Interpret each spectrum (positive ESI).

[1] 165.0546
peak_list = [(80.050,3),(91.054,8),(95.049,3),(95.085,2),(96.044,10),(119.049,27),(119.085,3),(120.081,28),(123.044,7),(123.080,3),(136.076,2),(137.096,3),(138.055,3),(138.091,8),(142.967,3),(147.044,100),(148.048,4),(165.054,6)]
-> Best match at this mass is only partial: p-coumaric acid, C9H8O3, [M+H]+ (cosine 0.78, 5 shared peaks). Formula candidates: C9H9O3+ (47% of fragment height). The first would be C9H8O3 as [M+H]+. Under C9H9O3+: peaks explained: 147.044 C9H7O2+, 123.044 C7H7O2+, 119.049 C8H7O+, 91.054 C7H7+. Precursor loses H2O to 147.044, CH2O2 to 119.049. Eluted at 1.8 min.

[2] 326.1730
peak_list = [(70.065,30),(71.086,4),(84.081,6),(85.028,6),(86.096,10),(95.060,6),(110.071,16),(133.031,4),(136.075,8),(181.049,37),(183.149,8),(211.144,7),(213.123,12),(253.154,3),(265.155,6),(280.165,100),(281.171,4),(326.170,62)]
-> Tentative composition C15H24N3O5+. Eluted at 1.8 min.
Annotated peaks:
- m/z 326.170 C15H24N3O5+ precursor
- m/z 280.165 C14H22N3O3+ (CH2O2 lost)
- m/z 265.155 C14H21N2O3+ (CH3NO2 lost)
- m/z 213.123 C10H17N2O3+
- m/z 211.144 C11H19N2O2+
- m/z 183.149 C10H19N2O+
- m/z 181.049 C9H9O4+
- m/z 136.075 C8H10NO+
- m/z 110.071 C5H8N3+
- m/z 95.060 C5H7N2+
- m/z 86.096 C5H12N+
- m/z 85.028 C4H5O2+
- m/z 84.081 C5H10N+
- m/z 70.065 C4H8N+

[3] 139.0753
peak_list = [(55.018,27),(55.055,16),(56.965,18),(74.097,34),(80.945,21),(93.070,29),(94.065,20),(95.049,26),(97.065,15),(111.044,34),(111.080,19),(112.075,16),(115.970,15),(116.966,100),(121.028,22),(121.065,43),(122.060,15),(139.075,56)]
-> Ion formula C8H11O2+; adduct and structure open. Eluted at 1.8 min.

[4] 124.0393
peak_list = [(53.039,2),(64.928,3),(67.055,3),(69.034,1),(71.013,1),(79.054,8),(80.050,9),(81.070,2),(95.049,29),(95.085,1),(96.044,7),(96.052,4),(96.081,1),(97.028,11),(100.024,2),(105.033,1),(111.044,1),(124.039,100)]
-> Ion formula C6H6NO2+; adduct and structure open. Eluted at 1.8 min.

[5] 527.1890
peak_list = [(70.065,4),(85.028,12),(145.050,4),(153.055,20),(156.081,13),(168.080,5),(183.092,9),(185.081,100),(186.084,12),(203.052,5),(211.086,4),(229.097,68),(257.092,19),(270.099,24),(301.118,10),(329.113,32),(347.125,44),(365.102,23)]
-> Precursor loses C6H12O6 to 347.125. By mass alone: 156.081 C11H10N+, 153.055 C8H9O3+, 85.028 C4H5O2+. Eluted at 1.8 min.

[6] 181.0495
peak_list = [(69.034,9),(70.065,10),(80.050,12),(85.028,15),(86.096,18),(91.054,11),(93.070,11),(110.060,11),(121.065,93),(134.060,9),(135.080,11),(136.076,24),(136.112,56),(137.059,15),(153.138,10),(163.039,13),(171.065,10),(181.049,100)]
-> Precursor loses H2O to 163.039, CO2 to 137.059. By mass alone: 121.065 C8H9O+, 93.070 C7H9+, 91.054 C7H7+, 85.028 C4H5O2+, 69.034 C4H5O+. Eluted at 1.8 min.

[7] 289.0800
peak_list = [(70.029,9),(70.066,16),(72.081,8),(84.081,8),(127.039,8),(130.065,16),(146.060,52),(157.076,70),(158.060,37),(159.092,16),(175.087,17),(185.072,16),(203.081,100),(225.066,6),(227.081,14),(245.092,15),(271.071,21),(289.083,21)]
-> Tentative composition C14H13N2O5+. Eluted at 1.8 min.
Annotated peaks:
- m/z 289.083 C14H13N2O5+ precursor
- m/z 271.071 C14H11N2O4+ (H2O lost)
- m/z 245.092 C13H13N2O3+ (CO2 lost)
- m/z 227.081 C13H11N2O2+ (CH2O3 lost)
- m/z 225.066 C13H9N2O2+ (CH2O2 + H2O lost)
- m/z 203.081 C11H11N2O2+ (C3H2O3 lost)
- m/z 185.072 C11H9N2O+
- m/z 175.087 C10H11N2O+
- m/z 159.092 C10H11N2+
- m/z 158.060 C10H8NO+
- m/z 157.076 C10H9N2+
- m/z 146.060 C9H8NO+
- m/z 130.065 C9H8N+
- m/z 127.039 C6H7O3+
- m/z 70.066 C4H8N+
- m/z 70.029 C3H4NO+

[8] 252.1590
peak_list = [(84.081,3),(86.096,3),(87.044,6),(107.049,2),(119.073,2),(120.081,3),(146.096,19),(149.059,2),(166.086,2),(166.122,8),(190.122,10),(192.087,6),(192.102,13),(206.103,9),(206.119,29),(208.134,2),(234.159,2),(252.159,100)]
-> Likely formula C14H21NO3 ([M+H]+, ion C14H22NO3+). Eluted at 1.8 min.
Annotated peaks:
- m/z 252.159 C14H22NO3+ precursor
- m/z 208.134 C12H18NO2+ (C2H4O lost)
- m/z 192.102 C11H14NO2+ (C3H8O lost)
- m/z 190.122 C12H16NO+ (C2H6O2 lost)
- m/z 166.122 C10H16NO+ (C4H6O2 lost)
- m/z 166.086 C9H12NO2+ (C5H10O lost)
- m/z 149.059 C9H9O2+
- m/z 146.096 C10H12N+
- m/z 120.081 C8H10N+
- m/z 107.049 C7H7O+
- m/z 87.044 C4H7O2+
- m/z 86.096 C5H12N+
- m/z 84.081 C5H10N+

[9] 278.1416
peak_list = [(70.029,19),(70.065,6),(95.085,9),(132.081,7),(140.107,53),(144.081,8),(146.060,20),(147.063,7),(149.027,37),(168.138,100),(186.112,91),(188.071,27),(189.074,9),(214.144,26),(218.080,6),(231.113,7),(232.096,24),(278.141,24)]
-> Formula candidates: C12H24NO4S+ (76% of fragment height). The first would be C12H23NO4S as [M+H]+. Under C12H24NO4S+: peaks explained: 214.144 C11H20NO3+, 186.112 C9H16NO3+, 168.138 C10H18NO+, 149.027 C5H9O3S+, 146.060 C9H8NO+, 144.081 C10H10N+, 140.107 C8H14NO+, 132.081 C9H10N+, 95.085 C7H11+, 70.065 C4H8N+, 70.029 C3H4NO+. Eluted at 1.8 min.

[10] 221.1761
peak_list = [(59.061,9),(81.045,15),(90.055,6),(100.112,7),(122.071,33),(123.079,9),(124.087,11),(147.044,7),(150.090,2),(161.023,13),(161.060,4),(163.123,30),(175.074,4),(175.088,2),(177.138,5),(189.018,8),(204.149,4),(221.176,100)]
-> Formula candidates: C12H21N4+ (61% of fragment height). The first would be C12H20N4 as [M+H]+. Under C12H21N4+: peaks explained: 204.149 C12H18N3+, 177.138 C11H17N2+, 163.123 C10H15N2+, 124.087 C6H10N3+, 122.071 C6H8N3+, 100.112 C6H14N+, 81.045 C4H5N2+, 59.061 C2H7N2+. Precursor loses NH3 to 204.149. Eluted at 1.8 min.

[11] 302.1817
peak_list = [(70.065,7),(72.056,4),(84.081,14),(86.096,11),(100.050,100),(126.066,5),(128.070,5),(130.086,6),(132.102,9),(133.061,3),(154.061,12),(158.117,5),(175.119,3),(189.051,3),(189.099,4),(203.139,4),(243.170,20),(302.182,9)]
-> Tentative composition C12H24N5O4+. Eluted at 1.8 min.
Annotated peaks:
- m/z 302.182 C12H24N5O4+ precursor
- m/z 203.139 C9H19N2O3+ (C3H5N3O lost)
- m/z 158.117 C8H16NO2+
- m/z 154.061 C6H8N3O2+
- m/z 132.102 C6H14NO2+
- m/z 130.086 C6H12NO2+
- m/z 128.070 C6H10NO2+
- m/z 126.066 C5H8N3O+
- m/z 100.050 C3H6N3O+
- m/z 86.096 C5H12N+
- m/z 84.081 C5H10N+
- m/z 70.065 C4H8N+

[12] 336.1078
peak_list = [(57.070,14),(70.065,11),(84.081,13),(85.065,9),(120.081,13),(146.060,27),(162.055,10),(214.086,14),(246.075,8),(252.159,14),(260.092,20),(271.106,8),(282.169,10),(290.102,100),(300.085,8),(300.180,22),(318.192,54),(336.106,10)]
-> Tentative composition C16H18NO7+. Eluted at 1.8 min.
Annotated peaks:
- m/z 336.106 C16H18NO7+ precursor
- m/z 290.102 C15H16NO5+ (CH2O2 lost)
- m/z 260.092 C14H14NO4+ (C2H4O3 lost)
- m/z 214.086 C13H12NO2+
- m/z 162.055 C9H8NO2+
- m/z 146.060 C9H8NO+
- m/z 120.081 C8H10N+
- m/z 85.065 C5H9O+
- m/z 84.081 C5H10N+
- m/z 70.065 C4H8N+
- m/z 57.070 C4H9+

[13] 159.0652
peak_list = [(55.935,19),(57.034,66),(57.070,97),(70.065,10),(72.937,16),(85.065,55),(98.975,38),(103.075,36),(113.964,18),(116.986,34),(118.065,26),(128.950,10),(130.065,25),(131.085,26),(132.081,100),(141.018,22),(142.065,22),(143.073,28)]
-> Precursor loses C2H2O3 to 85.065. By mass alone: 103.075 C5H11O2+, 85.065 C5H9O+, 57.070 C4H9+, 57.034 C3H5O+. Eluted at 1.8 min.

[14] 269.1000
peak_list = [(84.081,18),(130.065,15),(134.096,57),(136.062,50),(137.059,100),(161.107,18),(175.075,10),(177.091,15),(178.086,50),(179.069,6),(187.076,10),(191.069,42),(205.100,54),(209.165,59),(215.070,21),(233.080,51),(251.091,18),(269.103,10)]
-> Precursor loses 2 H2O to 233.080. By mass alone: 161.107 C10H13N2+, 136.062 C5H6N5+, 134.096 C9H12N+, 130.065 C9H8N+, 84.081 C5H10N+. Commonly read as 136.062 (protonated adenine), 84.081 (lysine or pipecolate immonium), though other structures fit. Eluted at 1.9 min.

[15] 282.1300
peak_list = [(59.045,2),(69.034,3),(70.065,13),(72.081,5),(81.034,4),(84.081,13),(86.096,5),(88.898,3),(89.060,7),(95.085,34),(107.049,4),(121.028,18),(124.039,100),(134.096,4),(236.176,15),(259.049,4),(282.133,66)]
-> By mass alone: 95.085 C7H11+, 89.060 C4H9O2+, 84.081 C5H10N+, 72.081 C4H10N+, 70.065 C4H8N+. Eluted at 1.9 min.

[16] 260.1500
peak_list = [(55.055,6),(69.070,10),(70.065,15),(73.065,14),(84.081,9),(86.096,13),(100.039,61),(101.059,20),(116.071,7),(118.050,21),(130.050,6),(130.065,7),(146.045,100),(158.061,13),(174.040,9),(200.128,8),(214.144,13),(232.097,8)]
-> Tentative composition C12H22NO5+. Eluted at 1.9 min.
Annotated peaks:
- m/z 214.144 C11H20NO3+ (CH2O2 lost)
- m/z 200.128 C10H18NO3+ (C2H4O2 lost)
- m/z 174.040 C6H8NO5+ (C6H14 lost)
- m/z 158.061 C10H8NO+
- m/z 146.045 C5H8NO4+
- m/z 130.065 C9H8N+
- m/z 130.050 C5H8NO3+
- m/z 118.050 C4H8NO3+
- m/z 116.071 C5H10NO2+
- m/z 101.059 C5H9O2+
- m/z 100.039 C4H6NO2+
- m/z 86.096 C5H12N+
- m/z 84.081 C5H10N+
- m/z 73.065 C4H9O+
- m/z 70.065 C4H8N+
- m/z 69.070 C5H9+
- m/z 55.055 C4H7+

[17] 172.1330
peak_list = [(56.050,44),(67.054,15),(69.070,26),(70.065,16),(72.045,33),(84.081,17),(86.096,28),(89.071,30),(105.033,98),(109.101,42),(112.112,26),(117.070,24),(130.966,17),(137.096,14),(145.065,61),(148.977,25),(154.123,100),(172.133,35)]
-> Likely formula C9H17NO2 ([M+H]+, ion C9H18NO2+). Eluted at 1.9 min.
Annotated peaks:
- m/z 172.133 C9H18NO2+ precursor
- m/z 154.123 C9H16NO+ (H2O lost)
- m/z 137.096 C9H13O+ (H2O + NH3 lost)
- m/z 112.112 C7H14N+ (C2H4O2 lost)
- m/z 109.101 C8H13+ (CH5NO2 lost)
- m/z 86.096 C5H12N+ (C4H6O2 lost)
- m/z 84.081 C5H10N+ (C4H8O2 lost)
- m/z 72.045 C3H6NO+
- m/z 70.065 C4H8N+
- m/z 69.070 C5H9+
- m/z 67.054 C5H7+
- m/z 56.050 C3H6N+

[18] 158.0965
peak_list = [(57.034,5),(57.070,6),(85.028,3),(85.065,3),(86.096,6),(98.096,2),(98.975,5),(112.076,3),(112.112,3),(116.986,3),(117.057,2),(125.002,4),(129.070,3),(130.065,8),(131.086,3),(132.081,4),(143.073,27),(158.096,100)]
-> Tentative composition C11H12N+. May be an in-source fragment. Eluted at 1.9 min.
Annotated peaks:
- m/z 158.096 C11H12N+ precursor
- m/z 143.073 C10H9N+•
- m/z 132.081 C9H10N+ (C2H2 lost)
- m/z 131.086 C10H11+ (HCN lost)
- m/z 130.065 C9H8N+ (C2H4 lost)
- m/z 129.070 C10H9+ (CH3N lost)

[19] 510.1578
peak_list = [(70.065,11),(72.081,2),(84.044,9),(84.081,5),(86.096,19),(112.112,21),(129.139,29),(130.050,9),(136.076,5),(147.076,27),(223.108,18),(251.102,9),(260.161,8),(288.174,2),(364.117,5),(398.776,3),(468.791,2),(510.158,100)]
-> By mass alone: 147.076 C5H11N2O3+, 136.076 C8H10NO+, 130.050 C5H8NO3+, 129.139 C7H17N2+, 112.112 C7H14N+, 86.096 C5H12N+, 84.081 C5H10N+, 84.044 C4H6NO+, 72.081 C4H10N+, 70.065 C4H8N+. Commonly read as 136.076 (tyrosine immonium), 86.096 (leucine or isoleucine immonium), 84.081 (lysine or pipecolate immonium), though other structures fit. Eluted at 1.9 min.

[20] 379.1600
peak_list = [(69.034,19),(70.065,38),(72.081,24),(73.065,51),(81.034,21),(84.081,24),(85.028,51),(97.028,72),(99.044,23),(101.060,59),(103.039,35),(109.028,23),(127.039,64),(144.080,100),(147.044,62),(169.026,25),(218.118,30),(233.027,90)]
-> By mass alone: 144.080 C10H10N+, 127.039 C6H7O3+, 109.028 C6H5O2+, 103.039 C4H7O3+, 101.060 C5H9O2+, 99.044 C5H7O2+, 97.028 C5H5O2+, 85.028 C4H5O2+, 84.081 C5H10N+, 81.034 C5H5O+, 73.065 C4H9O+, 72.081 C4H10N+, 70.065 C4H8N+, 69.034 C4H5O+. Commonly read as 84.081 (lysine or pipecolate immonium), 70.065 (proline immonium), though other structures fit. Eluted at 1.9 min.

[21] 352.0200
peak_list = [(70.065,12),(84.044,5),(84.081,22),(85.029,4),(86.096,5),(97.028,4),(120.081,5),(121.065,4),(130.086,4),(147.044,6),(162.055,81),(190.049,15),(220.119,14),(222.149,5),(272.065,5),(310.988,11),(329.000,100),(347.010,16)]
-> By mass alone: 120.081 C8H10N+, 86.096 C5H12N+, 84.081 C5H10N+, 84.044 C4H6NO+, 70.065 C4H8N+. Commonly read as 84.081 (lysine or pipecolate immonium), though other structures fit. Eluted at 1.9 min.

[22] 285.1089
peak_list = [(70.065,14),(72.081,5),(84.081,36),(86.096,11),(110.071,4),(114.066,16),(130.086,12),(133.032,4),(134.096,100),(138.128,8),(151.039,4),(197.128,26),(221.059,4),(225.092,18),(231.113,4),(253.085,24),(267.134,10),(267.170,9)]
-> By mass alone: 130.086 C6H12NO2+, 114.066 C4H8N3O+, 86.096 C5H12N+, 84.081 C5H10N+, 70.065 C4H8N+. Commonly read as 84.081 (lysine or pipecolate immonium), though other structures fit. Eluted at 1.9 min.

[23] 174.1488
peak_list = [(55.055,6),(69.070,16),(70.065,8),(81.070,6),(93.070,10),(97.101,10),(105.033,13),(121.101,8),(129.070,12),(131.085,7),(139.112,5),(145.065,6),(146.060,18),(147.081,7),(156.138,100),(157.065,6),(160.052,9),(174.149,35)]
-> Tentatively 9-aminononanoic acid, NCCCCCCCCC(=O)O or a related isomer (C9H19NO2, [M+H]+). Eluted at 1.9 min.
Ranked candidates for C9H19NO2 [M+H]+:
- 36% 9-aminononanoic acid, NCCCCCCCCC(=O)O
- 64% none of these
Annotated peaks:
- m/z 174.149 C9H20NO2+ precursor
- m/z 156.138 C9H18NO+ (H2O lost)
- m/z 139.112 C9H15O+ (H2O + NH3 lost)
- m/z 121.101 C9H13+ (2 H2O + NH3 lost)
- m/z 97.101 C7H13+ (C2H7NO2 lost)
- m/z 93.070 C7H9+ (C2H11NO2 lost)
- m/z 81.070 C6H9+ (C3H11NO2 lost)
- m/z 70.065 C4H8N+
- m/z 69.070 C5H9+
- m/z 55.055 C4H7+

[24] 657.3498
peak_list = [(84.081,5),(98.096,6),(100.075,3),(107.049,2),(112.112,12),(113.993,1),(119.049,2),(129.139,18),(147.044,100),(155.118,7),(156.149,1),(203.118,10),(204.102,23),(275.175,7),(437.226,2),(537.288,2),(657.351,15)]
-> Tentative composition C34H49N4O9+. Eluted at 1.9 min.
Ranked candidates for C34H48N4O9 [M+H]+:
- 11% O=C1CC(c2ccc(O)cc2)NCCCNCCCCN(C(=O)C=Cc2ccc(OC3OC(CO)C(O)C(O)C3O)cc2)CCCN1 (in silico)
- 3% O=C1CC(c2ccc(OC3OC(CO)C(O)C(O)C3O)cc2)NCCCNCCCCN(C(=O)C=Cc2ccc(O)cc2)CCCN1 (in silico)
- 86% none of these
Annotated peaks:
- m/z 657.351 C34H49N4O9+ precursor
- m/z 275.175 C16H23N2O2+
- m/z 204.102 C12H14NO2+
- m/z 203.118 C12H15N2O+
- m/z 155.118 C8H15N2O+
- m/z 147.044 C9H7O2+
- m/z 129.139 C7H17N2+
- m/z 112.112 C7H14N+
- m/z 98.096 C6H12N+
- m/z 84.081 C5H10N+

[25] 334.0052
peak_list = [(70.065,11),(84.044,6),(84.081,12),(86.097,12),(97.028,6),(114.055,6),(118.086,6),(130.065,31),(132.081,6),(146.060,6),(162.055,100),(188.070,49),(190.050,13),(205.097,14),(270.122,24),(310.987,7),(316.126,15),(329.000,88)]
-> By mass alone: 132.081 C9H10N+, 130.065 C9H8N+, 118.086 C5H12NO2+, 114.055 C5H8NO2+, 97.028 C5H5O2+, 86.097 C5H12N+, 84.081 C5H10N+, 84.044 C4H6NO+, 70.065 C4H8N+. Commonly read as 130.065 (indole methylene), though other structures fit. Eluted at 1.9 min.

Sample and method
Source given for the study: C57BL/6N
MS platform: Q Exactive
Preparation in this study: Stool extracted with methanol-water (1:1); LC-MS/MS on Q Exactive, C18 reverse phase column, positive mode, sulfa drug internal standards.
Time: pre sleep deprivation
Latitude and longitude as deposited: 42.06 N, 87.67 W
Extract: methanol-water (1:1)
Material: control food
Method: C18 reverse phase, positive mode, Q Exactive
Dataset: ONR Primary - Stool
